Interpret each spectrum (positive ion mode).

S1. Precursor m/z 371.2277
129.067	31
129.102	49	C6H13N2O+
130.084	45
147.111	67	C6H15N2O2+
188.069	17	C11H10NO2+ (C6H21N3O3 lost)
197.126	100	C10H17N2O2+ (C7H14N2O3 lost)
198.116	11
225.117	12	C6H17N4O5+ (C11H14 lost)
270.183	16
371.225	57	C17H31N4O5+ precursor
Best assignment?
C17H31N4O5+; most likely C17H30N4O5 as [M+H]+. No structure assigned. A better scan would help confirm this. RT = 0.6 min.
Possible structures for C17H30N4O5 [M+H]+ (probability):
Pyroglutamylisoleucyllysine, CCC(C)C(NC(=O)C1CCC(=O)N1)C(=O)NC(CCCCN)C(=O)O (20%)
PyroGlu-Leu-Lys, CC(C)CC(NC(=O)C1CCC(=O)N1)C(=O)NC(CCCCN)C(=O)O (15%)
none of these (65%)

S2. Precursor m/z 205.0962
115.054	16	C9H7+ (C2H6N2O2 lost)
118.064	82	C8H8N+ (C3H5NO2 lost)
130.062	8
132.080	21	C9H10N+ (C2H3NO2 lost)
143.070	44
144.078	43
146.060	100	C9H8NO+ (C2H5NO lost)
159.089	9	C10H11N2+ (CH2O2 lost)
170.061	13
188.073	19
Best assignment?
Composition C11H13N2O2+; not identified further. A better scan would help confirm this. RT = 0.7 min.
Possible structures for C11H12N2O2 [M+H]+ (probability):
Tryptophan, NC(Cc1c[nH]c2ccccc12)C(=O)O (19%)
none of these (81%)

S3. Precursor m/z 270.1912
98.058	18
136.057	8
138.126	10	C9H16N+ (C3H8N4O2 lost)
141.103	9
166.116	9
183.148	83	C10H19N2O+ (C2H5N3O lost)
184.155	7	C8H18N5+ (C4H6O2 lost)
211.143	100	C11H19N2O2+ (CH5N3 lost)
212.142	12
270.194	18
What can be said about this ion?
Tentatively cyclo(L-Leu-Arg), CC(C)CC1NC(=O)C(CCCNC(=N)N)NC1=O or a related isomer (C12H23N5O2, [M+H]+). Likely class: Carboxylic acids and derivatives. RT = 0.7 min.
Possible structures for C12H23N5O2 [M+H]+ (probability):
cyclo(L-Leu-Arg), CC(C)CC1NC(=O)C(CCCNC(=N)N)NC1=O (59%)
CCC(C)C1NC(=O)C(CCCNC(=N)N)NC1=O (in silico) (5%)
none of these (36%)

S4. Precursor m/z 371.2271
129.065	16	C5H9N2O2+
129.100	22
130.085	48	C6H12NO2+
147.112	48	C6H15N2O2+
155.080	5	C7H11N2O2+
197.129	100	C10H17N2O2+ (C7H14N2O3 lost)
198.133	12
225.115	7
260.196	11	C12H26N3O3+ (C5H5NO2 lost)
371.226	42	C17H31N4O5+ precursor
Identity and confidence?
C17H31N4O5+; most likely C17H30N4O5 as [M+H]+. No structure assigned. RT = 0.8 min.
Possible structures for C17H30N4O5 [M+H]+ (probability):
Pyroglutamylisoleucyllysine, CCC(C)C(NC(=O)C1CCC(=O)N1)C(=O)NC(CCCCN)C(=O)O (11%)
PyroGlu-Leu-Lys, CC(C)CC(NC(=O)C1CCC(=O)N1)C(=O)NC(CCCCN)C(=O)O (11%)
none of these (78%)

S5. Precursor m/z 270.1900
98.058	14
113.108	4
136.062	6
141.107	4
166.121	10	C10H16NO+ (C2H8N4O lost)
183.149	56	C10H19N2O+ (C2H5N3O lost)
184.156	7
211.144	100	C11H19N2O2+ (CH5N3 lost)
212.146	11
253.155	4
What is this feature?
Tentatively cyclo(L-Leu-Arg), CC(C)CC1NC(=O)C(CCCNC(=N)N)NC1=O or a related isomer (C12H23N5O2, [M+H]+). Likely class: Carboxylic acids and derivatives. RT = 0.8 min.
Possible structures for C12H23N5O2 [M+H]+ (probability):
cyclo(L-Leu-Arg), CC(C)CC1NC(=O)C(CCCNC(=N)N)NC1=O (45%)
CCC(C)C1NC(=O)C(CCCNC(=N)N)NC1=O (in silico) (8%)
none of these (47%)

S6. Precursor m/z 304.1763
98.060	10	C5H8NO+
120.077	16	C3H10N3O2+ (C12H12N2 lost)
172.114	10
175.085	12	C10H11N2O+ (C5H11N3O lost)
200.105	24	C13H14NO+ (C2H8N4O lost)
217.132	54	C13H17N2O+ (C2H5N3O lost)
245.126	100	C14H17N2O2+ (CH5N3 lost)
246.128	9
287.149	6	C15H19N4O2+ (NH3 lost)
304.175	16	C15H22N5O2+ precursor
Annotation?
[M+H]+ of C15H21N5O2; probably N=C(N)NCCCC1NC(=O)C(Cc2ccccc2)NC1=O or a near isomer. RT = 0.9 min.
Possible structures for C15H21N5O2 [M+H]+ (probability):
N=C(N)NCCCC1NC(=O)C(Cc2ccccc2)NC1=O (76%)
none of these (24%)

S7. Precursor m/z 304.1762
98.057	11
120.079	12	C8H10N+ (C7H12N4O2 lost)
172.112	9
175.089	15
200.108	12
217.132	47	C13H17N2O+ (C2H5N3O lost)
218.136	7
245.125	100
246.130	17
304.173	10	C15H22N5O2+ precursor
Best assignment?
[M+H]+ of C15H21N5O2; probably N=C(N)NCCCC1NC(=O)C(Cc2ccccc2)NC1=O or a near isomer. Likely class: Carboxylic acids and derivatives. RT = 0.9 min.
Possible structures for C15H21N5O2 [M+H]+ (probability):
N=C(N)NCCCC1NC(=O)C(Cc2ccccc2)NC1=O (72%)
none of these (28%)

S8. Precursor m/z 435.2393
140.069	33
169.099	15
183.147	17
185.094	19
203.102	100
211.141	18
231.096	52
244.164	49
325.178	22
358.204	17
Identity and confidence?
Probably not a sample metabolite as such: magnesium adduct ion, MgC15H38N3O8Na+. RT = 2.1 min

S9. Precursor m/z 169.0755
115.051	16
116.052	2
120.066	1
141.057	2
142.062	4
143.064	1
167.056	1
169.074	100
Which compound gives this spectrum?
Composition C11H9N2+; not identified further. A better scan would help confirm this. RT = 2.4 min

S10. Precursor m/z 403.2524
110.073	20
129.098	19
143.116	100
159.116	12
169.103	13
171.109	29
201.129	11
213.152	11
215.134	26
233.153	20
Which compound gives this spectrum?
By mass alone: 159.116 C12H15+. RT = 2.6 min

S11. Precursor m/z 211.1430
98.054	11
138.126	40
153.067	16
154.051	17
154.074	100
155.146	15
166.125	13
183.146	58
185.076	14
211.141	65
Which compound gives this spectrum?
Composition C11H19N2O2+; not identified further. RT = 2.7 min

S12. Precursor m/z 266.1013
101.022	7	C4H5O3+ (C9H11NO2 lost)
103.052	14	C8H7+ (C5H9NO5 lost)
120.079	100	C8H10N+ (C5H6O5 lost)
121.085	12
136.075	8	C8H10NO+ (C5H6O4 lost)
156.081	9
174.090	10	C11H12NO+ (C2H4O4 lost)
184.080	11
202.085	38	C12H12NO2+ (CH2O2 + H2O lost)
203.089	7
Annotation?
Tentatively N-succinyl-phenylalanine, O=C(O)CCC(=O)NC(Cc1ccccc1)C(=O)O (C13H15NO5, [M+H]+). Likely class: Carboxylic acids and derivatives. RT = 3.0 min.
Possible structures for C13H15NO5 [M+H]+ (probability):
N-succinyl-phenylalanine, O=C(O)CCC(=O)NC(Cc1ccccc1)C(=O)O (67%)
none of these (33%)

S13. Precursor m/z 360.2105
110.069	17
120.079	25
129.100	18	C6H13N2O+
141.102	41	C7H13N2O+
156.104	20
169.098	23
183.114	23
186.119	29
201.122	100	C9H17N2O3+ (C7H13NO3 lost)
325.171	17	C16H25N2O5+ (H2O + NH3 lost)
Annotation?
Tentatively Asp-Leu-Ile, CCC(C)C(NC(=O)C(CC(C)C)NC(=O)C(N)CC(=O)O)C(=O)O or a related isomer (C16H29N3O6, [M+H]+). A better scan would help confirm this. RT = 3.0 min.
Possible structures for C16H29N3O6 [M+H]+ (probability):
Asp-Ile-Ile, CCC(C)C(NC(=O)C(NC(=O)C(N)CC(=O)O)C(C)CC)C(=O)O (10%)
Asp-Leu-Ile, CCC(C)C(NC(=O)C(CC(C)C)NC(=O)C(N)CC(=O)O)C(=O)O (7%)
Asp-Leu-Leu, CC(C)CC(NC(=O)C(CC(C)C)NC(=O)C(N)CC(=O)O)C(=O)O (7%)
Asp-Ile-Leu, CCC(C)C(NC(=O)C(N)CC(=O)O)C(=O)NC(CC(C)C)C(=O)O (7%)
none of these (69%)

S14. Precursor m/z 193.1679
95.060	2	C5H7N2+ (C7H14 lost)
123.089	3	C7H11N2+ (C5H10 lost)
135.091	12	C8H11N2+ (C4H10 lost)
136.098	22
149.109	3
150.111	2
151.134	2
152.130	3
168.085	2
193.169	100	C12H21N2+ precursor
Annotation?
C12H21N2+; most likely C12H20N2 as [M+H]+. No structure assigned. A better scan would help confirm this. RT = 3.5 min.
Possible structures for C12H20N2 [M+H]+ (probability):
2,3,5-Trimethyl-6-(2-methylbutyl)pyrazine, CCC(C)Cc1nc(C)c(C)nc1C (10%)
Pyrazine, trimethyl(3-methylbutyl)-, Cc1nc(C)c(CCC(C)C)nc1C (4%)
none of these (86%)

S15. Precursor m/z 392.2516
110.065	6
120.080	100	C8H10N+
121.075	6	C7H9N2+
136.072	4
149.016	5
199.183	5
233.160	23
234.156	8
279.168	15	C15H23N2O3+ (C6H11NO lost)
323.170	4
What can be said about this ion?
C21H34N3O4+; most likely C21H33N3O4 as [M+H]+. No structure assigned. RT = 3.6 min.
Possible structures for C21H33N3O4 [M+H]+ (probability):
Ile-Phe-Leu, CCC(C)C(N)C(=O)NC(Cc1ccccc1)C(=O)NC(CC(C)C)C(=O)O (15%)
Leu-Phe-Leu, CC(C)CC(N)C(=O)NC(Cc1ccccc1)C(=O)NC(CC(C)C)C(=O)O (11%)
Phe-Ile-Ile, CCC(C)C(NC(=O)C(NC(=O)C(N)Cc1ccccc1)C(C)CC)C(=O)O (10%)
Ile-Phe-Ile, CCC(C)C(N)C(=O)NC(Cc1ccccc1)C(=O)NC(C(=O)O)C(C)CC (9%)
Phe-Leu-Leu, CC(C)CC(NC(=O)C(CC(C)C)NC(=O)C(N)Cc1ccccc1)C(=O)O (8%)
none of these (47%)

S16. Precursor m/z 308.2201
122.060	5	C7H8NO+ (C11H22O2 lost)
178.121	7	C11H16NO+ (C7H14O2 lost)
179.132	11
190.122	4	C12H16NO+ (C6H14O2 lost)
192.139	5
232.165	5
262.219	8
290.209	76	C18H28NO2+ (H2O lost)
291.212	14
308.219	100	C18H30NO3+ precursor
Annotation?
C18H30NO3+; most likely C18H29NO3 as [M+H]+. No structure assigned. A better scan would help confirm this. RT = 4.0 min.
Possible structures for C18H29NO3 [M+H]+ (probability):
O=C(O)CC1(CN2CC3(CCCCC3)CC2=O)CCCCC1 (25%)
none of these (75%)

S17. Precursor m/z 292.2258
120.078	10
162.129	2
163.133	8
176.142	4	C12H18N+ (C6H12O2 lost)
246.216	12
274.157	3
274.214	58	C18H28NO+ (H2O lost)
275.220	14
290.208	3
292.225	100	C18H30NO2+ precursor
Which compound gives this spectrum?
C18H30NO2+; most likely C18H29NO2 as [M+H]+. No structure assigned. A better scan would help confirm this. RT = 4.0 min

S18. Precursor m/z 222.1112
120.044	16	C7H6NO+ (C5H10O2 lost)
136.109	16
138.054	10	C7H8NO2+ (C5H8O lost)
148.074	25	C9H10NO+ (C3H6O2 lost)
150.129	6
166.086	18	C9H12NO2+ (C3H4O lost)
176.070	100	C10H10NO2+ (C2H6O lost)
177.074	16
194.076	7
206.189	17
Annotation?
C12H16NO3+; most likely C12H15NO3 as [M+H]+. No structure assigned. A better scan would help confirm this. RT = 4.3 min

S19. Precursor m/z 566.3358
159.101	8	C8H15O3+
253.194	24	C19H25+
281.222	8	C21H29+
379.295	9
397.309	35	C24H45O2S+ (C3H7NO7 lost)
398.311	13
415.319	100	C24H47O3S+ (C3H5NO6 lost)
416.323	30
433.327	33
434.336	9
Which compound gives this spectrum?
Tentatively 5beta-scymnol sulfate, CC(CCC(O)C(CO)COS(=O)(=O)O)C1CCC2C3C(O)CC4CC(O)CCC4(C)C3CC(O)C12C or a related isomer (C27H48O9S, [M+NH4]+). Likely class: Steroids and steroid derivatives. RT = 4.5 min.
Possible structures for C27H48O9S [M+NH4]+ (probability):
5beta-scymnol sulfate, CC(CCC(O)C(CO)COS(=O)(=O)O)C1CCC2C3C(O)CC4CC(O)CCC4(C)C3CC(O)C12C (18%)
none of these (82%)

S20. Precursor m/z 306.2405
120.078	6
163.099	2
163.136	5
176.140	3
246.222	7
247.224	2
274.216	43	C18H28NO+ (CH4O lost)
275.220	11
276.216	3
306.242	100	C19H32NO2+ precursor
Which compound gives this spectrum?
Composition C19H32NO2+; not identified further. A better scan would help confirm this. RT = 4.5 min

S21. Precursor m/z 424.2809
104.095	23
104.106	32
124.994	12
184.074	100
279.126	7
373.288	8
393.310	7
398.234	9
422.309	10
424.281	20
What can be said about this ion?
Best ion formula, uncertain: C20H43NO6P+. RT = 4.9 min

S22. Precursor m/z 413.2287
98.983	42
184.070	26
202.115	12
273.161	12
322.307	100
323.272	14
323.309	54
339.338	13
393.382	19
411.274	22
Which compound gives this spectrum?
No annotation. RT = 5.0 min

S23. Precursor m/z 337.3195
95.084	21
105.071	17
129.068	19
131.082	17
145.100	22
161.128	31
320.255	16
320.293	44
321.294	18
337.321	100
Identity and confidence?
Probably FA 17:2 amide of putrescine, C21H40N2O, as [M+H]+. RT = 5.1 min

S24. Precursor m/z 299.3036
95.086	6
105.068	2
109.103	5
123.116	2
211.205	14	C14H27O+ (C4H12N2 lost)
228.230	17	C14H30NO+ (C4H9N lost)
229.230	3
282.275	100	C18H36NO+ (NH3 lost)
283.279	25
299.304	8	C18H39N2O+ precursor
Which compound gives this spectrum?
Tentatively N-(2-aminoethyl)hexadecanamide, CCCCCCCCCCCCCCCC(=O)NCCN or a related isomer (C18H38N2O, [M+H]+). RT = 5.1 min.
Possible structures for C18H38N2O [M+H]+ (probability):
N-(2-aminoethyl)hexadecanamide, CCCCCCCCCCCCCCCC(=O)NCCN (56%)
none of these (44%)

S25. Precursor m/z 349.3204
95.084	14	C7H11+
107.086	18	C8H11+
117.070	13	C9H9+
121.096	17
145.103	13
173.136	12
262.221	12
332.290	100	C22H38NO+ (NH3 lost)
333.288	29	C21H37N2O+ (CH4 lost)
349.317	30	C22H41N2O+ precursor
What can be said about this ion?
Probably FA 18:3 amide of putrescine, C22H40N2O, as [M+H]+. RT = 5.3 min

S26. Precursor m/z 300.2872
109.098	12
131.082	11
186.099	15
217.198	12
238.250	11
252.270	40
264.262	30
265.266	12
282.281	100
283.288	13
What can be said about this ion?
Composition C18H38NO2+; not identified further. RT = 5.4 min

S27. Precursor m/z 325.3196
109.100	6	C8H13+
121.099	8	C9H13+
135.117	9
149.130	7
242.243	10
308.293	100	C20H38NO+ (NH3 lost)
309.296	15
310.308	58
311.306	7
325.319	15	C20H41N2O+ precursor
Identity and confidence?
A weak lead: FA 16:1 amide of putrescine, C20H40N2O, [M+H]+. RT = 5.4 min

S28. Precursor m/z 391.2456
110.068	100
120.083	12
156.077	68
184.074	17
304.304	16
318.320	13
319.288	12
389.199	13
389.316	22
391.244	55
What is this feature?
Best ion formula, uncertain: C21H36NaO5+. A better scan would help confirm this. RT = 5.5 min

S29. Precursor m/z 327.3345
95.085	3
109.099	3
239.236	7	C16H31O+ (C4H12N2 lost)
240.239	1
256.263	11	C16H34NO+ (C4H9N lost)
257.264	2
310.308	100	C20H40NO+ (NH3 lost)
311.311	21
312.313	2
327.336	11	C20H43N2O+ precursor
Which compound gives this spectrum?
C20H43N2O+; most likely C20H42N2O as [M+H]+. No structure assigned. RT = 5.6 min.
Possible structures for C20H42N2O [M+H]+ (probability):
palmitoylputrescine, CCCCCCCCCCCCCCCC(=O)NCCCCN (30%)
N-(2-aminoethyl)octadecanamide, CCCCCCCCCCCCCCCCCC(=O)NCCN (4%)
none of these (66%)

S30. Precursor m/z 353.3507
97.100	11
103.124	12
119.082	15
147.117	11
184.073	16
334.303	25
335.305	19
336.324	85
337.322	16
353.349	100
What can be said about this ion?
Probably FA 18:1 amide of putrescine, C22H44N2O, as [M+H]+. RT = 5.6 min

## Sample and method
Source given for the study: animalia
Acquired on: maXis
Preparation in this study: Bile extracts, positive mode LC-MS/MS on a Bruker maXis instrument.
Material: intestine
Method: positive mode LC-MS/MS, maXis
Study: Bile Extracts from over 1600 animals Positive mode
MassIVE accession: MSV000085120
